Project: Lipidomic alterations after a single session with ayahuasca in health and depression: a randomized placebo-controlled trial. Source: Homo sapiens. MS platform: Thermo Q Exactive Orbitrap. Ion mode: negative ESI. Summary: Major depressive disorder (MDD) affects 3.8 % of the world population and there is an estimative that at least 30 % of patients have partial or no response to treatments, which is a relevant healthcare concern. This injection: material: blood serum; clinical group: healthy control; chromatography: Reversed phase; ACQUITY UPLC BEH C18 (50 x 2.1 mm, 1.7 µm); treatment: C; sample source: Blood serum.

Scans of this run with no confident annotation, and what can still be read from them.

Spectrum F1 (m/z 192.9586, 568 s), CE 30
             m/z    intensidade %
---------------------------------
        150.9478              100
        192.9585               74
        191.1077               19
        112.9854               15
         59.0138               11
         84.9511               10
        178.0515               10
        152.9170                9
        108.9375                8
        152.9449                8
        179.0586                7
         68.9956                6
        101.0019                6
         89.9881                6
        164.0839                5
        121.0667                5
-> Reads as inorganic or metal-containing ion.

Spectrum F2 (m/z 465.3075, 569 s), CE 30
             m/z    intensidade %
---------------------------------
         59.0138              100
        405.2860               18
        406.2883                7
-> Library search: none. Ranked ion formulas (unconfirmed): C23H45O9- 0.86. Assuming C23H45O9-: fragments: 405.2860 C21H41O7-, 59.0138 C2H3O2-. Neutral losses: C2H4O2 to 405.2860.

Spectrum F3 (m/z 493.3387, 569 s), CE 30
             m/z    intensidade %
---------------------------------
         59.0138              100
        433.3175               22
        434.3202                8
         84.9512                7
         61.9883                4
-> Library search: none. No confident formula. Neutral losses: C2H4O2 to 433.3175. By mass alone: 59.0138 C2H3O2-.

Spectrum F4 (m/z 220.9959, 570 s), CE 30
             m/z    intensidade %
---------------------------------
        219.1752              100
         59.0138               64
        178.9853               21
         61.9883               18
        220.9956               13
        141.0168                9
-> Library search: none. No confident formula. Neutral losses: C2H2O to 178.9853. By mass alone: 59.0138 C2H3O2-.

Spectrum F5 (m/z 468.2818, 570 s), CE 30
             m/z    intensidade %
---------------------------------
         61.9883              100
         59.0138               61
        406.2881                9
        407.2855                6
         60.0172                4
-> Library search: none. Ranked ion formulas (unconfirmed): C21H42NO10- 0.78. By mass alone: 59.0138 C2H3O2-.

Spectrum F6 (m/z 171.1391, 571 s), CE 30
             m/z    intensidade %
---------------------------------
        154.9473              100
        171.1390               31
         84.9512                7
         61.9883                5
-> Likely formula C10H20O2 ([M-H]-, ion C10H19O2-). Much of the strong signal is not assigned to this ion.

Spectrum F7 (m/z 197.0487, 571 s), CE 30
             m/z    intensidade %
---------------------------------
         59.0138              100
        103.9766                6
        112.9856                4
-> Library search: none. Ranked ion formulas (unconfirmed): C6H13O5S- 0.88. Top candidate: [M-H]- of C6H14O5S. By mass alone: 59.0138 C2H3O2-.

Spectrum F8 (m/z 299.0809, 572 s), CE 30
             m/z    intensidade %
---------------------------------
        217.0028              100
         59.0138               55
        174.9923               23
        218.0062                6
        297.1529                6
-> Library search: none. Ranked ion formulas (unconfirmed): C10H19O8S- 0.86. Assuming C10H19O8S-: fragment formulas: 217.0028 C4H9O8S-, 174.9923 C2H7O7S-, 59.0138 C2H3O2-. The spectrum may be mixed.

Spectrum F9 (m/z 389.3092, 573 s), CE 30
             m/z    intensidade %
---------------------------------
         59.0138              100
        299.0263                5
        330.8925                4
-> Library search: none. Ranked ion formulas (unconfirmed): C22H45O3S- 0.32. By mass alone: 59.0138 C2H3O2-.

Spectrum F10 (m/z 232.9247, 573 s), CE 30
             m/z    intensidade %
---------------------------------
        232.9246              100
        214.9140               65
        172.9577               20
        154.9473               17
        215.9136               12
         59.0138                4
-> Reads as inorganic or metal-containing ion.

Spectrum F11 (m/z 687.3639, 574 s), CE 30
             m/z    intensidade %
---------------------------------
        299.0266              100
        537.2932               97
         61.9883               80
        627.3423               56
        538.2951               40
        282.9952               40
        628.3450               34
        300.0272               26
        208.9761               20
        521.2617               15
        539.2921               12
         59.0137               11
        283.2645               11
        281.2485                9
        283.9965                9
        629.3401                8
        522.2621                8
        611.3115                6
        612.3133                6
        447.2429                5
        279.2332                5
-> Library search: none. No confident formula. Neutral losses: C2H4O2 to 627.3423. By mass alone: 59.0137 C2H3O2-.

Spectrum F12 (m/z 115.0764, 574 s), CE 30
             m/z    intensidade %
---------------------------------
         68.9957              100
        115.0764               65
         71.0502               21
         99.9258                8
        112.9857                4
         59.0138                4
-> Likely formula C6H12O2 ([M-H]-, ion C6H11O2-). Much of the strong signal is not assigned to this ion.

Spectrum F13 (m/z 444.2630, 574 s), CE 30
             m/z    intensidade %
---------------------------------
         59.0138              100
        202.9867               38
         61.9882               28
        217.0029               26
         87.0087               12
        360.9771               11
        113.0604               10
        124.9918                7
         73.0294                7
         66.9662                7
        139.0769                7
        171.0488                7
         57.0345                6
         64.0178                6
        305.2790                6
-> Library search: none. No confident formula. By mass alone: 139.0769 C8H11O2-, 113.0604 C6H9O2-, 87.0087 C3H3O3-, 73.0294 C3H5O2-, 59.0138 C2H3O2-, 57.0345 C3H5O-.

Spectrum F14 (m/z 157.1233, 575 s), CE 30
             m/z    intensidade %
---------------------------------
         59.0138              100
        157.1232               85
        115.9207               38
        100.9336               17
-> Likely formula C9H18O2 ([M-H]-, ion C9H17O2-).
Fragment ions: 59.0138 = C2H3O2- loss of C7H14; 157.1232 = precursor

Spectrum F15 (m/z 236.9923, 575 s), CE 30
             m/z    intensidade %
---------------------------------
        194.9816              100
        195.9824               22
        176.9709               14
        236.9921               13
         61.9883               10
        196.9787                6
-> Reads as inorganic or metal-containing ion.

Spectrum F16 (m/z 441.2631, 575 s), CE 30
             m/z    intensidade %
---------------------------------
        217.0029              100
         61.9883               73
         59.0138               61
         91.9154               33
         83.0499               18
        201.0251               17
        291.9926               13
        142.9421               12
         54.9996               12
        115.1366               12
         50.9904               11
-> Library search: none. No confident formula. By mass alone: 83.0499 C5H7O-, 59.0138 C2H3O2-.

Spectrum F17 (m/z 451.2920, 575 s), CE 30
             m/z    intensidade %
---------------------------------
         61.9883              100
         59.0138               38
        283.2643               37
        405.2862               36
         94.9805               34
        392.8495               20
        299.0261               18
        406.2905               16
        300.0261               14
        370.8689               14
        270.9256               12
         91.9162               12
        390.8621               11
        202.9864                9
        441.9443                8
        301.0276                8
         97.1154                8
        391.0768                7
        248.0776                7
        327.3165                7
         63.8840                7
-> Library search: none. Ranked ion formulas (unconfirmed): C23H39N4O5- 0.12. Neutral losses: CH2O2 to 405.2862. By mass alone: 59.0138 C2H3O2-.

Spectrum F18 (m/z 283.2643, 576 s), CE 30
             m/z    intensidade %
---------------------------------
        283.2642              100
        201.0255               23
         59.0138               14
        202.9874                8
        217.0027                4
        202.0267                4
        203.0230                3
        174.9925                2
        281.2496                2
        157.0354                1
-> Likely formula C18H36O2 ([M-H]-, ion C18H35O2-).

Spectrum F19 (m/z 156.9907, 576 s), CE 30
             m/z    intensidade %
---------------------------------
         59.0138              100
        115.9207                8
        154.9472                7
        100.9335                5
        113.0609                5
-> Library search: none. No confident formula. Neutral losses: H3PO4 to 59.0138. By mass alone: 59.0138 C2H3O2-. The spectrum may be mixed.
